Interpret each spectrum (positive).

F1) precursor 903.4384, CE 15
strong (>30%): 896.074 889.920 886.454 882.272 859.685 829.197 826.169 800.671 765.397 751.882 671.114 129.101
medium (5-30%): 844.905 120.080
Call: No confident formula. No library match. The spectrum may be mixed. Retention time: 8.6 min.

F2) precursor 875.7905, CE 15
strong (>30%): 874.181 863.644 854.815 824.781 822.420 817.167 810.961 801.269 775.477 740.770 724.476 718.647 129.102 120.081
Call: No confident formula. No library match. The spectrum may be mixed. Retention time: 8.6 min.

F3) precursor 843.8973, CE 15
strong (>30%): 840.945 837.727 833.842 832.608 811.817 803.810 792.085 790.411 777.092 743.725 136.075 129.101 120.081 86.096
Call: No confident formula. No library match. The spectrum may be mixed. Retention time: 8.7 min.

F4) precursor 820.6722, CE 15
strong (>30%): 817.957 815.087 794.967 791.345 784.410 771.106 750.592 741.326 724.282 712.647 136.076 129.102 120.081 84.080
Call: No confident formula. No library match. The spectrum may be mixed. Retention time: 8.7 min.

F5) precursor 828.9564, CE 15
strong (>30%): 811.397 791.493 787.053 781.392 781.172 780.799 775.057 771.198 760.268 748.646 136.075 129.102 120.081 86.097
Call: No confident formula. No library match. The spectrum may be mixed. Retention time: 8.7 min.

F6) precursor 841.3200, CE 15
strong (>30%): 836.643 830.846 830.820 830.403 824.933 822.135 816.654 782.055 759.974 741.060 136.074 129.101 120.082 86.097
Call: No confident formula. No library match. The spectrum may be mixed. Retention time: 8.7 min.

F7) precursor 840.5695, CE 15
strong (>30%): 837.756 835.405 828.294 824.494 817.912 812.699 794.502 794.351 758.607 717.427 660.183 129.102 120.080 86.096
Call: No confident formula. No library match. The spectrum may be mixed. Retention time: 8.8 min.

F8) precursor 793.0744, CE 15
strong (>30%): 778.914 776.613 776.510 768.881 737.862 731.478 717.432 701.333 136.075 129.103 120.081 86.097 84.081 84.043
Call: No confident formula. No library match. The spectrum may be mixed. Retention time: 8.8 min.

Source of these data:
Acquired on: Waters SYNAPT G2-S
